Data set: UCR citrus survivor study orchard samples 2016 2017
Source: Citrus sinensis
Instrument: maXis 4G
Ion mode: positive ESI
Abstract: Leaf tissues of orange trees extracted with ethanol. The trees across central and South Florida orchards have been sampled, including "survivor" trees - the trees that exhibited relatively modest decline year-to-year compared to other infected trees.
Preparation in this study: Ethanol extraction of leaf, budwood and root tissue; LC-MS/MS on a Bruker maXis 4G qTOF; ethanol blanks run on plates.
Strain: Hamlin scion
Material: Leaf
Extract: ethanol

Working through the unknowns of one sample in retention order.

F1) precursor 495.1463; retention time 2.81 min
109.0277=11 C6H5O2+, 145.0274=10 C9H5O2+, 146.0300=14, 149.0595=9 C9H9O2+, 177.0554=29 C10H9O3+, 178.0562=19, 187.1444=8, 207.0750=10, 235.0601=9 C12H11O5+, 247.0680=9, 363.1131=9, 391.1044=10, 409.1119=72 C19H21O10+, 410.1100=14, 435.1881=9, 453.2061=9, 489.0312=8, 495.1447=100 C21H28NaO12+ (precursor)
Ion formula probably C21H28NaO12+. This scan alone may not settle the call. (p = 0.80).
Candidates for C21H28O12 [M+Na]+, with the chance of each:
0.28 COc1cc(C=CC(=O)OCC2OC(OC(C)(C)C(=O)O)C(O)C(O)C2O)cc(OC)c1O
0.72 not listed

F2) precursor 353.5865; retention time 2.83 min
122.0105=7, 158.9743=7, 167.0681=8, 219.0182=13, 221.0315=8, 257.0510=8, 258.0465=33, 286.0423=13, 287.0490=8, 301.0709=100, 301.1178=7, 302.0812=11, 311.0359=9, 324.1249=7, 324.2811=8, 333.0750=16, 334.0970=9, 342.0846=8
Formula: undetermined. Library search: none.

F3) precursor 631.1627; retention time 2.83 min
286.0489=12, 301.0701=100 C16H13O6+, 302.0730=12, 303.0843=10 C14H16NaO6+, 357.0273=12 C8H14NaO14+, 360.0162=6, 375.0395=20 C10H15O15+, 376.0420=5, 378.0298=6, 393.0467=22, 394.0532=7, 463.1194=14 C20H24NaO11+, 609.1859=8, 628.1567=24, 628.6569=14, 629.1560=6, 631.1626=90 C28H32NaO15+ (precursor)
[M+Na]+ of C28H32O15; probably Diosmin, COc1ccc(-c2cc(=O)c3c(O)cc(OC4OC(COC5OC(C)C(O)C(O)C5O)C(O)C(O)C4O)cc3o2)cc1O or a near isomer. (p = 0.74).
Candidates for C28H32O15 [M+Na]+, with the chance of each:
0.16 Diosmin, COc1ccc(-c2cc(=O)c3c(O)cc(OC4OC(COC5OC(C)C(O)C(O)C5O)C(O)C(O)C4O)cc3o2)cc1O
0.04 COc1ccc(-c2oc3cc(OC4OC(CO)C(O)C(O)C4OC4OC(C)C(O)C(O)C4O)cc(O)c3c(=O)c2O)cc1
0.03 7-O-[alpha-rhamnosyl-(1->2)-glucosyl]chrysoeriol, COc1cc(-c2cc(=O)c3c(O)cc(OC4OC(CO)C(O)C(O)C4OC4OC(C)C(O)C(O)C4O)cc3o2)ccc1O
0.77 not listed

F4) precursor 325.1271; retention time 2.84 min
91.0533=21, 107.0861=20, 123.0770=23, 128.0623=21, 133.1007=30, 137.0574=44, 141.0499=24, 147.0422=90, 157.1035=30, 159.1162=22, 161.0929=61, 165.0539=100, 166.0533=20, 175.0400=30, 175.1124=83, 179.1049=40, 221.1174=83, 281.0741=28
Ion formula probably C16H21O7+. This scan alone may not settle the call. Some main peaks are unassigned, so the spectrum may be mixed.

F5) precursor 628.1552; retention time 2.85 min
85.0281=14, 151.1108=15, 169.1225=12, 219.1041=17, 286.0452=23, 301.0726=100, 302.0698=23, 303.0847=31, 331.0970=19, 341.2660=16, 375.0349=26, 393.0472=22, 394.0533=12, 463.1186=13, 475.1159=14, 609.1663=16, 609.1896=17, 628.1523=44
Fragments with one fitting formula: 169.1225 C10H17O2+, 85.0281 C4H5O2+. Formula: undetermined. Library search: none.

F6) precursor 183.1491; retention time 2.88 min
84.9589=6, 93.0716=8, 97.9680=8, 156.1391=100 C9H18NO+, 157.1408=7, 159.0441=7, 159.9666=23, 169.0552=7, 177.9931=6, 181.0615=6, 183.1501=84 C10H19N2O+ (precursor)
C10H19N2O+; most likely C10H18N2O as [M+H]+. No structure assigned. This scan alone may not settle the call. (p = 0.92)

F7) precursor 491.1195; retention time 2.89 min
145.0286=28 C9H5O2+, 177.0551=100 C10H9O3+, 178.0582=12, 207.0670=4, 245.0779=5
Ion formula probably C23H23O12+. This scan alone may not settle the call. (p = 0.75)

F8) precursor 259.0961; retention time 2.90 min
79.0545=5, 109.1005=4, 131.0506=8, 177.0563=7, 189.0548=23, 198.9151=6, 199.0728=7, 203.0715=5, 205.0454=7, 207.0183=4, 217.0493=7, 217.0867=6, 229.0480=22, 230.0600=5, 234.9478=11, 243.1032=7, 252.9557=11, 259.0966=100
Ion formula probably C15H15O4+.

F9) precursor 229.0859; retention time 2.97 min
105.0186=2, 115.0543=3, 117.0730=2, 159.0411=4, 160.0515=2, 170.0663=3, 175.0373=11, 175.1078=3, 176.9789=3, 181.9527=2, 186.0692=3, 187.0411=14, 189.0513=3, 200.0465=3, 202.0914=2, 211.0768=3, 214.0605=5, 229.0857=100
The ion is C14H13O3+.

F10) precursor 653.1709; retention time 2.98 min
99.0443=8 C5H7O2+, 177.0551=13 C10H9O3+, 208.0688=9, 253.1143=8, 261.0358=8, 289.0904=14, 290.0909=8, 317.6593=10, 332.0576=13, 337.1029=32, 338.0991=8, 346.1001=8, 347.0761=100 C17H15O8+, 348.0811=26, 379.1703=11, 408.6976=9, 474.1802=9, 653.1755=18 C29H33O17+ (precursor)
C29H33O17+; most likely C29H32O17 as [M+H]+. No structure assigned. (p = 0.75).
Candidates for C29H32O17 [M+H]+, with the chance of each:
0.08 COc1cc(-c2oc3c(OC)c(O)cc(O)c3c(=O)c2OC2OC(COC(=O)CC(C)(O)CC(=O)O)C(O)C(O)C2O)ccc1O
0.03 COc1cc(O)c2c(=O)c(OC3OC(COC(=O)CC(C)(O)CC(=O)O)C(O)C(O)C3O)c(-c3cc(OC)c(O)cc3O)oc2c1 (in silico)
0.89 not listed

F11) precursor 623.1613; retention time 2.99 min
127.0388=11 C6H7O3+, 147.0434=6 C9H7O2+, 175.0396=8 C10H7O3+, 207.0661=57, 208.0677=10, 223.0708=5, 302.0406=8, 317.0657=100 C16H13O7+, 318.0667=11, 369.1201=8, 377.0909=4, 457.2634=5, 623.1542=7 C28H31O16+ (precursor)
The ion is C28H31O16+. This scan alone may not settle the call. (p = 0.92)

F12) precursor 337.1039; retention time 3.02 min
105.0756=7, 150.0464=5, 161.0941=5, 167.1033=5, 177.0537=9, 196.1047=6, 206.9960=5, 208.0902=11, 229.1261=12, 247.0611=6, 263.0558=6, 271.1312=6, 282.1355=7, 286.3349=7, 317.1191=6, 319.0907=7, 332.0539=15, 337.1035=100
Formula: undetermined. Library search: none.

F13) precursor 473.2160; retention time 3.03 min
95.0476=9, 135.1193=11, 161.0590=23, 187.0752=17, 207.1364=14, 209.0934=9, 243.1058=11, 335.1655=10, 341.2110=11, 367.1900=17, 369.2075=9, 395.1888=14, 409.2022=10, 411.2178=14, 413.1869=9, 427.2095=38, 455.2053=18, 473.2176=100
The ion is C26H33O8+. This scan alone may not settle the call.

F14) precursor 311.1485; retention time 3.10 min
81.0322=7, 85.0272=8, 93.0694=22 C7H9+, 94.0730=7, 105.0642=8, 107.0726=6, 109.0299=8, 119.0865=7, 121.1007=100 C9H13+, 122.1049=8, 127.0392=11 C6H7O3+, 139.1137=11, 149.0950=38 C10H13O+, 150.0963=6, 167.1050=17, 283.1503=6, 293.1419=24, 311.1457=28 C16H23O6+ (precursor)
C16H23O6+; most likely C16H22O6 as [M+H]+. No structure assigned. This scan alone may not settle the call. (p = 0.77)

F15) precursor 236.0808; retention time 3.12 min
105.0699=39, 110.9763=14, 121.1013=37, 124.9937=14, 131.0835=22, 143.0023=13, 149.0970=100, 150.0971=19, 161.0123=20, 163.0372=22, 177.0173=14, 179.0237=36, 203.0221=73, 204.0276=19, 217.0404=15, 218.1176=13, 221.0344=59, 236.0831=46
Fragments with one fitting formula: 105.0699 C8H9+. Formula: undetermined. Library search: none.

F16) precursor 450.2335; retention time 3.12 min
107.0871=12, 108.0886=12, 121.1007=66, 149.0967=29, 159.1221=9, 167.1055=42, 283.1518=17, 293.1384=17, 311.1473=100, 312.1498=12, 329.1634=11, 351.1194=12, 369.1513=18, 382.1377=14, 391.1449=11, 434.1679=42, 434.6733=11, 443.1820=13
Ion formula probably C20H36NO10+. Another ion of the same compound would help confirm this. Some main peaks are unassigned, so the spectrum may be mixed.

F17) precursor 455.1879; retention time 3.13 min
121.0998=3, 207.0660=3, 251.0930=3, 308.0820=3, 351.1445=8 C18H23O7+, 369.1522=62 C16H26NaO8+, 370.1591=5, 455.1877=100 C20H32NaO10+ (precursor)
C20H32NaO10+; most likely C20H32O10 as [M+Na]+. No structure assigned. This scan alone may not settle the call. (p = 0.71)

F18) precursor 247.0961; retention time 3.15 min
142.0773=6, 147.0806=4 C10H11O+, 175.0402=11, 189.0549=6 C11H9O3+, 197.0658=5, 201.0869=5, 211.0748=5 C14H11O2+, 212.0762=6, 213.0320=5, 213.0527=17, 214.0638=8, 214.1923=5, 214.2630=5, 226.0921=5, 229.0864=100 C14H13O3+, 230.0933=12 C14H14O3+•, 238.0787=7, 247.0963=64 C14H15O4+ (precursor)
C14H15O4+; most likely C14H14O4 as [M+H]+. No structure assigned. This scan alone may not settle the call. (p = 0.80).
Candidates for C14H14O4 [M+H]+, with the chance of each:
0.10 Aegelinol, CC1(C)Oc2cc3oc(=O)ccc3cc2CC1O
0.04 Marmesin, CC(C)(O)C1Cc2cc3ccc(=O)oc3cc2O1
0.03 CC1(C)Oc2c(ccc3oc(=O)ccc23)CC1O
0.83 not listed

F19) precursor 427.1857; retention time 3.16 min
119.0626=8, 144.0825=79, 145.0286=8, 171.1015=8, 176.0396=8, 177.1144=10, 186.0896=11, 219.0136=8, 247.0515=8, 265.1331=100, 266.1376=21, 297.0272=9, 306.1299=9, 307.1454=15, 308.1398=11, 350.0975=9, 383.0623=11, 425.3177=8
Ion formula probably C23H27N2O6+.

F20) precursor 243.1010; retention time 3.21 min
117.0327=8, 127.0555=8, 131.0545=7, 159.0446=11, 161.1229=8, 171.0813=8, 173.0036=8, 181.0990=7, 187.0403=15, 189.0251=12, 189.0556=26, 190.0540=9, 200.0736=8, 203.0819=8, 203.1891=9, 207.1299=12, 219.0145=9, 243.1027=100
The ion is C15H15O3+. This scan alone may not settle the call.

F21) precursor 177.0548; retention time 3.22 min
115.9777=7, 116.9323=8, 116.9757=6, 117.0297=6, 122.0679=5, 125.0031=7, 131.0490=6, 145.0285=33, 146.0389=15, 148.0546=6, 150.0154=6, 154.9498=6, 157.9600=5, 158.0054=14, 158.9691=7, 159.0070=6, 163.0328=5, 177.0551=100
C10H9O3+; most likely C10H8O3 as [M+H]+. No structure assigned.

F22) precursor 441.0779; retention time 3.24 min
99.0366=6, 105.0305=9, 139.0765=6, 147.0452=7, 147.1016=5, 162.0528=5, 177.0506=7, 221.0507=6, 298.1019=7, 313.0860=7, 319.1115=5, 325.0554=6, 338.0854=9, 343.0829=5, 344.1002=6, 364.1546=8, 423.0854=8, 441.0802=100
Ion formula probably C20H18NaO10+. Another ion of the same compound would help confirm this.

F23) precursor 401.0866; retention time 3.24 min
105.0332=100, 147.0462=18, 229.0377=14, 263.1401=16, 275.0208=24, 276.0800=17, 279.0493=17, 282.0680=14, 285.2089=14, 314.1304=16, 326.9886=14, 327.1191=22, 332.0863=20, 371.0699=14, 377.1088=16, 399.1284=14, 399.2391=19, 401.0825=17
Ion formula probably C20H17O9+. Another ion of the same compound would help confirm this. Some main peaks are unassigned, so the spectrum may be mixed.

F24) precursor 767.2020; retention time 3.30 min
103.0402=8, 127.0384=25 C6H7O3+, 145.0478=18, 163.0627=5, 187.0592=5 C8H11O5+, 271.0823=13, 289.0908=10 C12H17O8+, 307.0995=9, 317.0651=100 C16H13O7+, 318.0689=16, 433.1352=9, 451.1439=6 C18H27O13+, 767.1979=16 C34H39O20+ (precursor)
C34H39O20+; most likely C34H38O20 as [M+H]+. No structure assigned. (p = 0.86).
Candidates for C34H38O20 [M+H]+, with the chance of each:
0.11 COc1cc(-c2oc3cc(O)cc(O)c3c(=O)c2OC2OC(COC(=O)CC(C)(O)CC(=O)O)C(O)C(O)C2OC2OC(C)C(=O)C(O)C2O)ccc1O (in silico)
0.89 not listed

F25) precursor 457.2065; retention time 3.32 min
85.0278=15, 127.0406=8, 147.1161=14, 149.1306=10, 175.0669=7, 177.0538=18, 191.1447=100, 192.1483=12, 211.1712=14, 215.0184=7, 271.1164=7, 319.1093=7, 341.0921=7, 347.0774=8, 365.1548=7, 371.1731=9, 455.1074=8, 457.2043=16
Ion formula probably C22H33O10+.
